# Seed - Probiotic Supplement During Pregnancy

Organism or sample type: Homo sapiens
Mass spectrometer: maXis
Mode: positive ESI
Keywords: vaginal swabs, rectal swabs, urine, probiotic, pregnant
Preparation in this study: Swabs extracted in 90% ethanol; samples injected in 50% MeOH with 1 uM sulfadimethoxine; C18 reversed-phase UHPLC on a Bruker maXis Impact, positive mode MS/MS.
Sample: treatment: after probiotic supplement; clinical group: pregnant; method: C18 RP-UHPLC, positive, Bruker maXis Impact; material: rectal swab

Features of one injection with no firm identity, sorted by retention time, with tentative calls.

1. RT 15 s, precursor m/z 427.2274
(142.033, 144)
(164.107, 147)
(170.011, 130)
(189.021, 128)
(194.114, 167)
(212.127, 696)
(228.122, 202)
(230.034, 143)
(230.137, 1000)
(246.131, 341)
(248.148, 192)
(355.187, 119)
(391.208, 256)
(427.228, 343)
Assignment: Formula: undetermined. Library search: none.

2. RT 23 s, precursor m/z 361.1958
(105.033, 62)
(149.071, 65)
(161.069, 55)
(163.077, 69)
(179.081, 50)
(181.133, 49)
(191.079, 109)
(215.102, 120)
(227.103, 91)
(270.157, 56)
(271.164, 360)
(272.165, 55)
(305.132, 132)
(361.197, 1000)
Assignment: Neutral losses: C4H8 to 305.132, C6H12O6 to 181.133. Formula: undetermined. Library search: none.

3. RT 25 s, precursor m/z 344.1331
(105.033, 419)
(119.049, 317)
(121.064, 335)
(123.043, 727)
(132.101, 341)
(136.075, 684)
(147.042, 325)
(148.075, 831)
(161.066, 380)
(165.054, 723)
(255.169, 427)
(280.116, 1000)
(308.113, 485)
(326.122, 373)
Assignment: [M+H]+ of C15H21NO8; probably N-Fructosyl tyrosine, O=C(O)C(Cc1ccc(O)cc1)NCC1(O)OC(CO)C(O)C1O or a near isomer. Likely class: Carboxylic acids and derivatives.
Possible structures for C15H21NO8 [M+H]+ (probability): N-(1-deoxy-fructopyranos-1-yl)-tyrosine betaine, O=C(O)C(Cc1ccc(O)cc1)NCC1(O)OCC(O)C(O)C1O (16%); N-Fructosyl tyrosine, O=C(O)C(Cc1ccc(O)cc1)NCC1(O)OC(CO)C(O)C1O (16%); O=C(O)C(Cc1ccc(O)cc1)NCC(=O)C(O)C(O)C(O)CO (4%); something else (64%)
Assigned peaks: 105.033 = C7H5O+; 119.049 = C8H7O+; 121.064 = C8H9O+; 123.043 = C7H7O2+; 132.101 = C6H14NO2+; 136.075 = C8H10NO+; 147.042 = C9H7O2+ loss of C6H15NO6; 148.075 = C9H10NO+ loss of C6H12O7; 165.054 = C9H9O3+ loss of C6H13NO5; 280.116 = C14H18NO5+ loss of CH2O2 + H2O; 308.113 = C15H18NO6+ loss of 2 H2O; 326.122 = C15H20NO7+ loss of H2O

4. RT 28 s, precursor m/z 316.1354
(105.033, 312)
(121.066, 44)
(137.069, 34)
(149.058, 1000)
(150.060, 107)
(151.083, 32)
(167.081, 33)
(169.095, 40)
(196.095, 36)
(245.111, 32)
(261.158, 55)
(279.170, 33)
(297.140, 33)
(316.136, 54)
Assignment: Best ion formula, uncertain: C12H23NNaO7+. This ion alone may not settle the call.
Assigned peaks: 105.033 = C7H5O+; 121.066 = C8H9O+ loss of C4H14NNaO6; 149.058 = C9H9O2+ loss of C3H14NNaO5; 316.136 = C12H23NNaO7+ (precursor)

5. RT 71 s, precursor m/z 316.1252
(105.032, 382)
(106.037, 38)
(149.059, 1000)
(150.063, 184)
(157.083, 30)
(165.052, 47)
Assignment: Formula: undetermined. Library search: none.

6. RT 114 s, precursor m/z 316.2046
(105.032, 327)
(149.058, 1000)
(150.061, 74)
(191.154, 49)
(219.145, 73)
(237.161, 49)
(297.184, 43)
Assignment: Ranked ion formulas (unconfirmed): C16H31NO3P+ (score 0.43, explains 80%). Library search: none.

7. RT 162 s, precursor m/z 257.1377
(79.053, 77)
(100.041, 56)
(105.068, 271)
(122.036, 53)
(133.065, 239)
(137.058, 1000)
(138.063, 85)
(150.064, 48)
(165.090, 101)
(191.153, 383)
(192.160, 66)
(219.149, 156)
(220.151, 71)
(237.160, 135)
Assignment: Likely formula C13H20O5 ([M+H]+, ion C13H21O5+). This scan alone may not settle the call.
Possible structures for C13H20O5 [M+H]+ (probability): 2-[4-(3-Hydroxypropyl)-2-methoxyphenoxy]-1,3-propanediol, COc1cc(CCCO)ccc1OC(CO)CO (40%); something else (60%)
Assigned peaks: 79.053 = C6H7+ loss of C7H14O5; 105.068 = C8H9+ loss of C5H12O5; 133.065 = C9H9O+ loss of C4H12O4; 137.058 = C8H9O2+ loss of C5H12O3; 165.090 = C10H13O2+ loss of C3H8O3

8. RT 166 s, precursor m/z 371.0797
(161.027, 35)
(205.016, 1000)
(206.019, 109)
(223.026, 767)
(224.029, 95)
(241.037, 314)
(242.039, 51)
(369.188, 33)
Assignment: Likely metal adduct ion.

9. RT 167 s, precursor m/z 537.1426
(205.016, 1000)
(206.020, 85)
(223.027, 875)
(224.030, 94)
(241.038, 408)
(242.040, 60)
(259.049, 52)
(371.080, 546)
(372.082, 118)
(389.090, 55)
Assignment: Ranked ion formulas (unconfirmed): C25H29O11S+ (score 0.24, explains 98%). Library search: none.

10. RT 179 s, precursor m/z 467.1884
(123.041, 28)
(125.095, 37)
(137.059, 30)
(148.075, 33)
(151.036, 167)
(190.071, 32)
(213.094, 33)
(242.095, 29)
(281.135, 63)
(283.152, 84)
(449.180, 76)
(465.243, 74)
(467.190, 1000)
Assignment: [M+Na]+ of C21H32O10; a weak lead is dihydrophaseic acid 4-O-glucoside, CC(C=CC1(O)C2(C)COC1(C)CC(OC1OC(CO)C(O)C(O)C1O)C2)=CC(=O)O or something close to it. This ion alone may not settle the call.
Assigned peaks: 123.041 = C5H8NaO2+; 125.095 = C8H13O+; 137.059 = C8H9O2+; 213.094 = C7H17O7+; 449.180 = C21H30NaO9+ loss of H2O; 467.190 = C21H32NaO10+ (precursor)

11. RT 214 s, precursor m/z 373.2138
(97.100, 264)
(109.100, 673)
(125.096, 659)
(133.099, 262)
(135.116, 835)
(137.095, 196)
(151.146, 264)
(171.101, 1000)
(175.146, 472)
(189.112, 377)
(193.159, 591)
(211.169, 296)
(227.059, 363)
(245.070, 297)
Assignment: Small ions: 97.100 C7H13+. Ranked ion formulas (unconfirmed): C21H29N2O4+ (score 0.24, explains 92%). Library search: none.

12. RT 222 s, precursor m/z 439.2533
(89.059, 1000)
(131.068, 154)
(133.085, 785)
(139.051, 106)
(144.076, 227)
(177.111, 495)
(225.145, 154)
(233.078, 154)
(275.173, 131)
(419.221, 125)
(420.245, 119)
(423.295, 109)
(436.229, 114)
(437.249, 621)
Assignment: Small ions: 89.059 C4H9O2+. Often a marker: 89.059 (polyethylene glycol unit); isomers are possible. Formula: undetermined. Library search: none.

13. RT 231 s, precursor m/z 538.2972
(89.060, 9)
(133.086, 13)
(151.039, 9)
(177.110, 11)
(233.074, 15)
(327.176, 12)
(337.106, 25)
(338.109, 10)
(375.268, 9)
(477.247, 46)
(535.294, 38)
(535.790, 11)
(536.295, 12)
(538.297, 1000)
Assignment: Small ions: 89.060 C4H9O2+. Often a marker: 89.060 (polyethylene glycol unit); isomers are possible. Formula: undetermined. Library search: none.

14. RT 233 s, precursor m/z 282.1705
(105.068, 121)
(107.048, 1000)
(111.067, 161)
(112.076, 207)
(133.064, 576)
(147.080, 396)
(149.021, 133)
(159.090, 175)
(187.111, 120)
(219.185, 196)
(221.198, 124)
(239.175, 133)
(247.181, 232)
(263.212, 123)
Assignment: Likely formula C15H23NO4 ([M+H]+, ion C15H24NO4+).
Assigned peaks: 105.068 = C8H9+ loss of C7H15NO4; 107.048 = C7H7O+ loss of C8H17NO3; 112.076 = C6H10NO+ loss of C9H14O3; 133.064 = C9H9O+ loss of C6H15NO3; 147.080 = C10H11O+ loss of C5H13NO3; 149.021 = C8H5O3+ loss of C7H19NO; 187.111 = C13H15O+ loss of C2H9NO3

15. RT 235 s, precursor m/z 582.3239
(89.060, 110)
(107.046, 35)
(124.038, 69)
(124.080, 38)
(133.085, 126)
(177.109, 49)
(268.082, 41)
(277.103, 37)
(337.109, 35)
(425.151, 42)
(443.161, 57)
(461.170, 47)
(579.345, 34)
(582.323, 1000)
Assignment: Small ions: 89.060 C4H9O2+. Often a marker: 89.060 (polyethylene glycol unit); isomers are possible. Formula: undetermined. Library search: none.

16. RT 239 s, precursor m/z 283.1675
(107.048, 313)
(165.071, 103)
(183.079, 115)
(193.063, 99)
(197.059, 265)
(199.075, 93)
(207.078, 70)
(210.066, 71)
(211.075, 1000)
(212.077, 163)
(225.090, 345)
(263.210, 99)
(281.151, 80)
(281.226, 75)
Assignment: Best ion formula, uncertain: C19H23O2+.
Assigned peaks: 107.048 = C7H7O+ loss of C12H16O; 165.071 = C13H9+ loss of C6H14O2; 183.079 = C13H11O+ loss of C6H12O; 197.059 = C13H9O2+ loss of C6H14; 199.075 = C13H11O2+ loss of C6H12; 211.075 = C14H11O2+ loss of C5H12; 225.090 = C15H13O2+ loss of C4H10

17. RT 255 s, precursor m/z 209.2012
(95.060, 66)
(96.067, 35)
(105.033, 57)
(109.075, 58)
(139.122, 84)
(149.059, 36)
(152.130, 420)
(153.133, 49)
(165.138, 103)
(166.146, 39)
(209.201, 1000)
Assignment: Best ion formula, uncertain: C13H25N2+.
Assigned peaks: 95.060 = C5H7N2+ loss of C8H18; 109.075 = C6H9N2+ loss of C7H16; 139.122 = C8H15N2+ loss of C5H10; 165.138 = C10H17N2+ loss of C3H8; 209.201 = C13H25N2+ (precursor)

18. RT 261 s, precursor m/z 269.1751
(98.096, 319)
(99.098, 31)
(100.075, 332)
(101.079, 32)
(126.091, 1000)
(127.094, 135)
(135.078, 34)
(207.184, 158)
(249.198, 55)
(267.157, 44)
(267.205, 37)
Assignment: Small ions: 98.096 C6H12N+. Ranked ion formulas (unconfirmed): C16H21N4+ (score 0.10, explains 58%). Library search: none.

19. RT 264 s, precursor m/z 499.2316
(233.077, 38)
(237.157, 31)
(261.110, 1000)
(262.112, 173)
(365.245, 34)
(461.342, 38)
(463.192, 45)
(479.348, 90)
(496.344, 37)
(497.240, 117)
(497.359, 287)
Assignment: Best ion formula, uncertain: C26H36NaO8+.

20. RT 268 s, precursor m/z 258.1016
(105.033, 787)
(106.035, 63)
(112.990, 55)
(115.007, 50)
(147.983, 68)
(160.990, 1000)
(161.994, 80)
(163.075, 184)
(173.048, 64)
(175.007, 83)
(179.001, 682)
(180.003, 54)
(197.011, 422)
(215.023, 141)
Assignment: Likely metal adduct ion.

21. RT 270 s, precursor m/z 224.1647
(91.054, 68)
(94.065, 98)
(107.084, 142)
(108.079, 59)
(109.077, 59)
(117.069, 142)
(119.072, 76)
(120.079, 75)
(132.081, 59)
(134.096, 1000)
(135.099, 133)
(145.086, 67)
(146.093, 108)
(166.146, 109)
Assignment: Likely formula C13H21NO2 ([M+H]+, ion C13H22NO2+). This scan alone may not settle the call.
Assigned peaks: 91.054 = C7H7+ loss of C6H15NO2; 94.065 = C6H8N+ loss of C7H14O2; 107.084 = C8H11+ loss of C5H11NO2; 108.079 = C7H10N+ loss of C6H12O2; 117.069 = C9H9+ loss of C4H13NO2; 120.079 = C8H10N+ loss of C5H12O2; 134.096 = C9H12N+ loss of C4H10O2

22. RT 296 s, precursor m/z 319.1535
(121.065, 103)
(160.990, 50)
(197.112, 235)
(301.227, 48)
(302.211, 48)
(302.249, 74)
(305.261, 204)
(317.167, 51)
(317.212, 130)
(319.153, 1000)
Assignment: Composition C16H24NaO5+; not identified further. This scan alone may not settle the call.

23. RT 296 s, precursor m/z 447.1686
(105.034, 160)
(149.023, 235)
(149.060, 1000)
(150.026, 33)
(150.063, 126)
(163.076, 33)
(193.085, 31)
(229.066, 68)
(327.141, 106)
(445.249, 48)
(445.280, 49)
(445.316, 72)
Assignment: Best ion formula, uncertain: C23H27O9+. Likely class: Benzene and substituted derivatives.
Possible structures for C23H26O9 [M+H]+ (probability): O=C(OCCOCCOCCOCCOC(=O)c1ccccc1C(=O)O)c1ccccc1 (in silico) (13%); O=C(OCCOCCOC(=O)c1ccccc1C(=O)OCCOCCO)c1ccccc1 (in silico) (6%); something else (81%)
Assigned peaks: 105.034 = C7H5O+; 149.023 = C8H5O3+; 149.060 = C9H9O2+; 327.141 = C16H23O7+ loss of C7H4O2

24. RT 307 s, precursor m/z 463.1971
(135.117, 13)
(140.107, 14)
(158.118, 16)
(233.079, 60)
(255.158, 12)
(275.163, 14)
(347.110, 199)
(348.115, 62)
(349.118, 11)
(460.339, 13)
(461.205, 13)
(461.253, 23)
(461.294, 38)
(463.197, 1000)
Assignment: Best ion formula, uncertain: C22H32NaO9+. This scan alone may not settle the call.
Assigned peaks: 135.117 = C10H15+; 255.158 = C14H23O4+; 347.110 = C16H20NaO7+ loss of C6H12O2

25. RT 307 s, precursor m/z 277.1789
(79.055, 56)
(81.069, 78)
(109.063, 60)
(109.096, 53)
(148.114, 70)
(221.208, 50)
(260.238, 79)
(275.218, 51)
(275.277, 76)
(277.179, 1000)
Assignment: Best ion formula, uncertain: C15H26NaO3+. This scan alone may not settle the call.

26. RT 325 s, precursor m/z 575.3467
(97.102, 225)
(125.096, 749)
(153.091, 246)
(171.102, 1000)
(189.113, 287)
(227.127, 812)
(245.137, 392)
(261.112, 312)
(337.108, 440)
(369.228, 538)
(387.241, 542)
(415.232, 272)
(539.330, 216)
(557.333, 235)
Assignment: Best ion formula, uncertain: C29H51O11+.
Assigned peaks: 97.102 = C7H13+; 125.096 = C8H13O+; 153.091 = C9H13O2+; 171.102 = C9H15O3+; 227.127 = C12H19O4+; 245.137 = C12H21O5+; 261.112 = C15H17O4+; 337.108 = C13H21O10+; 369.228 = C20H33O6+; 415.232 = C21H35O8+ loss of C8H16O3; 557.333 = C29H49O10+ loss of H2O

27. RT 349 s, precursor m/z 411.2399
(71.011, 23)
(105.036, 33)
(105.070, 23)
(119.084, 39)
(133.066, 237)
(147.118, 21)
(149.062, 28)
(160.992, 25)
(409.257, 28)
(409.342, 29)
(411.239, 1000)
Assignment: Small ions: 71.011 C3H3O2+. Ranked ion formulas (unconfirmed): C19H39O7S+ (score 0.09, explains 75%). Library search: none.

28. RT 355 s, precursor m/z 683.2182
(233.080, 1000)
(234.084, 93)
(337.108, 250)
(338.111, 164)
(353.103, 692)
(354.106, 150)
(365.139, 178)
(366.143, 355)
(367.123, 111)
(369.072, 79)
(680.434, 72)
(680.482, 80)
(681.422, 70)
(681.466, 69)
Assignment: Ranked ion formulas (unconfirmed): C31H39O17+ (score 0.48, explains 72%); C29H40NaO17+ (score 0.08, explains 76%). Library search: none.

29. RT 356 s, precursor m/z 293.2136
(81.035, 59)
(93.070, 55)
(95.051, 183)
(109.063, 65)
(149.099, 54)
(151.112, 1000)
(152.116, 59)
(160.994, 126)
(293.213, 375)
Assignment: Best ion formula, uncertain: C18H29O3+. This scan alone may not settle the call.
Assigned peaks: 81.035 = C5H5O+; 93.070 = C7H9+; 109.063 = C7H9O+ loss of C11H20O2; 151.112 = C10H15O+ loss of C8H14O2
